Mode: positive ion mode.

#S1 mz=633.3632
71.009/6 79.021/26 97.066/6(C6H9O+) 107.085/14(C8H11+) 109.068/6 111.078/5 121.102/11(C9H13+) 131.084/14(C10H11+) 135.081/11(C9H11O+) 137.067/6 145.101/7(C11H13+) 149.059/17(C9H9O2+) 151.077/7 159.116/8(C12H15+) 163.150/23(C12H19+) 167.070/9(C9H11O3+) 177.088/6 181.161/7 187.147/11(C14H19+) 205.162/19 215.140/10 223.169/18(C14H23O2+) 233.153/56(C15H21O2+) 234.159/7 251.162/100(C15H23O3+) 252.167/9 269.175/19(C15H25O4+) 501.318/7(C30H45O6+)
Ion formula probably C35H53O10+. Retention 252 s.

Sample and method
MS platform: Maxis II HD Bruker q-TOF
Run details: material: 2-(2-acetyl-3-hydroxy-5-methoxyphenyl)acetic acid; run type: standard
Study: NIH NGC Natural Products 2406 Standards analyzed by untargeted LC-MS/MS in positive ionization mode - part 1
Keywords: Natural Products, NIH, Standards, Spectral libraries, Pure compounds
